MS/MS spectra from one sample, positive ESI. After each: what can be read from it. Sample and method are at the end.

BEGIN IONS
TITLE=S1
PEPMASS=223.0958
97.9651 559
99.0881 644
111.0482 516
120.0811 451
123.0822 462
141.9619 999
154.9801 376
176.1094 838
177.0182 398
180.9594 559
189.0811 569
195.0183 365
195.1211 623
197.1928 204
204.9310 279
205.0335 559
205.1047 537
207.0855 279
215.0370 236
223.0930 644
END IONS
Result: Fragments with one fitting formula: 123.0822 C8H11O+, 120.0811 C8H10N+. Possible markers: 120.0811 (phenylalanine immonium). Eluted at 0.9 min.

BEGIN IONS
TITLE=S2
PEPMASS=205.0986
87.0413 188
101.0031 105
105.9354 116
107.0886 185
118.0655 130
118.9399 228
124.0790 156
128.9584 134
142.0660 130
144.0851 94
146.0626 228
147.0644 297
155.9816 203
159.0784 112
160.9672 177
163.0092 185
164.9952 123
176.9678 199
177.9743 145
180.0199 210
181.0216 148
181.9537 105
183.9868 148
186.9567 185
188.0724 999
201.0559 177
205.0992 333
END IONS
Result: C11H13N2O2+; most likely C11H12N2O2 as [M+H]+. No structure assigned. Some main peaks are unassigned, so the spectrum may be mixed. Eluted at 1.2 min.

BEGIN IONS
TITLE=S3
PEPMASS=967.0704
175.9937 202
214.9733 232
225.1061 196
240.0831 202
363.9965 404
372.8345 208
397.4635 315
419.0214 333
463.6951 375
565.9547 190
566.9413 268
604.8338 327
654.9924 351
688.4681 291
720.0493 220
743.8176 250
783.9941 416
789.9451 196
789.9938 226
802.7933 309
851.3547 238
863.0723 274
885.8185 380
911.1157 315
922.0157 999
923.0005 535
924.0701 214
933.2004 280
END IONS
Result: Mass differences fit HNCO to 924.0701, C2H7N to 922.0157. Eluted at 1.3 min.

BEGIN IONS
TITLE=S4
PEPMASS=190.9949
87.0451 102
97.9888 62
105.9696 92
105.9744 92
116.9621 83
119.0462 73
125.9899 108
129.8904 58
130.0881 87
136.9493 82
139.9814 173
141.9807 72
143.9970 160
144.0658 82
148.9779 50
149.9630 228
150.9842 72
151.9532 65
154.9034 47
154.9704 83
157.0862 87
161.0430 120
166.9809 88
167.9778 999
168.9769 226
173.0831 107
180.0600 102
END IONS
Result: No annotation. Eluted at 1.4 min.

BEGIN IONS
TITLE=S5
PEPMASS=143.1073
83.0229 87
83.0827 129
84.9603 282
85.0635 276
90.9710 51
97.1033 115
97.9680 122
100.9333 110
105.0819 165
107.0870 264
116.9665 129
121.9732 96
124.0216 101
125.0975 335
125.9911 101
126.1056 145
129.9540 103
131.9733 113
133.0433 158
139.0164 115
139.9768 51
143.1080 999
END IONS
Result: The ion is C8H15O2+. Eluted at 1.5 min.

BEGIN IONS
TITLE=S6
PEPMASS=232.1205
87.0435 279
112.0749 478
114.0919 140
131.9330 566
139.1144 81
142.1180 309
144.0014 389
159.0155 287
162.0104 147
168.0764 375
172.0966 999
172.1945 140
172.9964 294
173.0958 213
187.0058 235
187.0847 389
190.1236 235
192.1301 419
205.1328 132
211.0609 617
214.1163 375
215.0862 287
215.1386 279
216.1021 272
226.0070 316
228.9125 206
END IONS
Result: Ion formula probably C10H18NO5+. A better scan would help confirm this. Some main peaks are unassigned, so the spectrum may be mixed. Eluted at 2.2 min.

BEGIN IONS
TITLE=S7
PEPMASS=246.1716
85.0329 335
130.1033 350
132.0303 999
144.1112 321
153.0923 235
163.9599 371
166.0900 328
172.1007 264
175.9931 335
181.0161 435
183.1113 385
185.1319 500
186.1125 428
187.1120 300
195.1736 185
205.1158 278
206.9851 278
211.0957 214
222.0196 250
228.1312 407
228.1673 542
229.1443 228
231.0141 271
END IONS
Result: Ion formula probably C12H24NO4+. This spectrum alone may not be enough to confirm it. Some main peaks are unassigned, so the spectrum may be mixed. Eluted at 2.2 min.

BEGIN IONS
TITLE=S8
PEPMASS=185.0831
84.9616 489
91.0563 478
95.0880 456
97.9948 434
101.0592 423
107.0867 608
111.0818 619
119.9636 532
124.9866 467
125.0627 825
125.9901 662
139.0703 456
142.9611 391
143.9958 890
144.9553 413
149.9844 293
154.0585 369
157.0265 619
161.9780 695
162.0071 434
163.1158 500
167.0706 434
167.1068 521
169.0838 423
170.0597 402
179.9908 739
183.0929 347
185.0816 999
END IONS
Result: Ion formula probably C9H13O4+. A better scan would help confirm this. Some main peaks are unassigned, so the spectrum may be mixed. Eluted at 2.4 min.

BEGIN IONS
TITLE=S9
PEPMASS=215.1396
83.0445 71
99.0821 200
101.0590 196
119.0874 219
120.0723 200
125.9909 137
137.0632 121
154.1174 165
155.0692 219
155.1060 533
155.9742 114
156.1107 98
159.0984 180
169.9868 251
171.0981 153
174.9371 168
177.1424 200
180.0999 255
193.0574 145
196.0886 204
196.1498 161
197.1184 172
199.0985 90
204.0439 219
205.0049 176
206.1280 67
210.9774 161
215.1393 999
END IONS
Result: Ion formula probably C10H19N2O3+. This spectrum alone may not be enough to confirm it. Eluted at 2.4 min.

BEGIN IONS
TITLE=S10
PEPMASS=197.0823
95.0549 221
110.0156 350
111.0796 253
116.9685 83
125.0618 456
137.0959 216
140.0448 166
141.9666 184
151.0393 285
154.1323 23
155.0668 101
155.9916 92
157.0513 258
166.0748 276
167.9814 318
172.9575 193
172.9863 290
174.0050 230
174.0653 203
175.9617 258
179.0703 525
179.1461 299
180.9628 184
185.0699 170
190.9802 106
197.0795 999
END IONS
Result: C10H13O4+; most likely C10H12O4 as [M+H]+. No structure assigned. Some main peaks are unassigned, so the spectrum may be mixed. Eluted at 2.5 min.

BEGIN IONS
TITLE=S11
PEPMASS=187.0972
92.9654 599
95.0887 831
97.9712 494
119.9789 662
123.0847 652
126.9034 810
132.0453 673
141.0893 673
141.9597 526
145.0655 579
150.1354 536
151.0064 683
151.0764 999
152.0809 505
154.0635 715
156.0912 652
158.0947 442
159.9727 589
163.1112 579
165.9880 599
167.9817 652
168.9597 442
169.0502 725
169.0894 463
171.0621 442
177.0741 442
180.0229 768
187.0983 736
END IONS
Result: Ion formula probably C9H15O4+. Some main peaks are unassigned, so the spectrum may be mixed. Eluted at 2.5 min.

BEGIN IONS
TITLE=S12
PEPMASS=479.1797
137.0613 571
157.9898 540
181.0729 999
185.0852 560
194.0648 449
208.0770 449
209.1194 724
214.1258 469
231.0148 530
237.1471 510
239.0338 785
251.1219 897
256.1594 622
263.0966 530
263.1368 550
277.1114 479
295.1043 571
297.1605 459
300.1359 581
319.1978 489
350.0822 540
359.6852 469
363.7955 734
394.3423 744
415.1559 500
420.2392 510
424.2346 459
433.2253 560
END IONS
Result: Ion formula probably C20H31O13+. This spectrum alone may not be enough to confirm it. Some main peaks are unassigned, so the spectrum may be mixed. Eluted at 2.5 min.

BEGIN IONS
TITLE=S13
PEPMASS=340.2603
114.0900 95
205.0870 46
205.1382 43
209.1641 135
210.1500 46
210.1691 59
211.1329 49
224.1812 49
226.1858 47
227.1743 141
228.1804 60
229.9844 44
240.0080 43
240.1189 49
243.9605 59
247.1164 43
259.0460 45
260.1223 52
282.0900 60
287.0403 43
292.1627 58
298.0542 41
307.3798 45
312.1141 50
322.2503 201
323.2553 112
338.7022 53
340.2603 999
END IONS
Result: Ion formula probably C18H34N3O3+. Eluted at 2.7 min.

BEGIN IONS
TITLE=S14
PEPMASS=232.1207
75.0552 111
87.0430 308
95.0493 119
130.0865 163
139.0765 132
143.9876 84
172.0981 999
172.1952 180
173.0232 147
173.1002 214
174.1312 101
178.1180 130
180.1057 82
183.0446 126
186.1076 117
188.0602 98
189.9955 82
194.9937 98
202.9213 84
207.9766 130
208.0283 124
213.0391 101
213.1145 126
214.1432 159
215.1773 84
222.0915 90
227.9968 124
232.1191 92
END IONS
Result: Ion formula probably C10H18NO5+. A better scan would help confirm this. Eluted at 2.7 min.

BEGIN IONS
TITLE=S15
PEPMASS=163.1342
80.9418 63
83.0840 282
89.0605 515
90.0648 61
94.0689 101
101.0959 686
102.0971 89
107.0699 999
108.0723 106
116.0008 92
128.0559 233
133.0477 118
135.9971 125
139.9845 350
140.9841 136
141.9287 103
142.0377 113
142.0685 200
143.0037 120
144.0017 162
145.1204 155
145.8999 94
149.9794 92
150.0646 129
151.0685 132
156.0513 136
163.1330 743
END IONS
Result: Ion formula probably C8H19O3+. Eluted at 3.1 min.

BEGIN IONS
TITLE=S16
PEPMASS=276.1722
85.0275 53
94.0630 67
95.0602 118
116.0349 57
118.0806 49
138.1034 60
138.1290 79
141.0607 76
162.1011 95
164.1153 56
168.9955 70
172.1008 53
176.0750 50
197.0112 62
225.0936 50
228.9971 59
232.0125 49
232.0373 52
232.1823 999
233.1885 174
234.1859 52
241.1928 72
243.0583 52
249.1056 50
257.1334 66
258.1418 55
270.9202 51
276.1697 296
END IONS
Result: Ion formula probably C15H22N3O2+. Eluted at 3.4 min.
Assigned peaks: 95.0602 C5H7N2+; 138.1034 C7H12N3+; 138.1290 C9H16N+; 232.1823 C14H22N3+; 276.1697 precursor

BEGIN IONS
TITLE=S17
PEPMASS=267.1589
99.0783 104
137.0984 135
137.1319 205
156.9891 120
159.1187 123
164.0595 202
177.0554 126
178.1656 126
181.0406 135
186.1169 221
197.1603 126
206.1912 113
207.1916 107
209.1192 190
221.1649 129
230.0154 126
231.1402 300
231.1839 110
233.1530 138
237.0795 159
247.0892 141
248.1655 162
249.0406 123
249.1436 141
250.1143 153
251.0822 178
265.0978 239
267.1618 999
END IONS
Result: Ion formula probably C15H23O4+. Some main peaks are unassigned, so the spectrum may be mixed. Eluted at 3.7 min.

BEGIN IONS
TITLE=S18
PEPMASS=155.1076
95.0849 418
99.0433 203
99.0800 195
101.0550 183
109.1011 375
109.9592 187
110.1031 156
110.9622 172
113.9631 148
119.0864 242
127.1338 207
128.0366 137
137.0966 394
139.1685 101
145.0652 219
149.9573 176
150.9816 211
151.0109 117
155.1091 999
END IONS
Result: Mass differences fit H2O to 137.0966, 2 H2O to 119.0864, CH2O2 to 109.1011. Candidate ion formulas, none certain: C9H15O2+ (score 0.84, explains 40%). Assuming C9H15O2+: main product ions: 137.0966 C9H13O+, 119.0864 C9H11+, 109.1011 C8H13+, 99.0800 C6H11O+, 99.0433 C5H7O2+, 95.0849 C7H11+. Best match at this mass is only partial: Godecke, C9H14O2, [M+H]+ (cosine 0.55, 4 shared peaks). Eluted at 3.7 min.

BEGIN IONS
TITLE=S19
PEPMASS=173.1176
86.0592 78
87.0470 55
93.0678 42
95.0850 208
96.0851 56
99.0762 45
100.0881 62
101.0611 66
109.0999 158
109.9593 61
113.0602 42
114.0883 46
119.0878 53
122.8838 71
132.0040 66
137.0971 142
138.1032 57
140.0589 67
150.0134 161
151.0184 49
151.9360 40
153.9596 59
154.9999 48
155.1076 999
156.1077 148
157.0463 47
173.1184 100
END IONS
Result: Ion formula probably C9H17O3+. This ion alone may not settle the call. Eluted at 3.9 min.
Assigned peaks: 95.0850 C7H11+; 101.0611 C5H9O2+; 113.0602 C6H9O2+; 137.0971 C9H13O+; 155.1076 C9H15O2+; 173.1184 precursor

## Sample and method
Organism or sample type: Homo sapiens
Mass spectrometer: maXis
Preparation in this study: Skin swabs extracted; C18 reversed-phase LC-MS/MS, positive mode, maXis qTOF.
Material: skin swab
Method: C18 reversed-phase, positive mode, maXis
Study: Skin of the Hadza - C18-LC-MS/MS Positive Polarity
Tags: food, honey, plants, environment
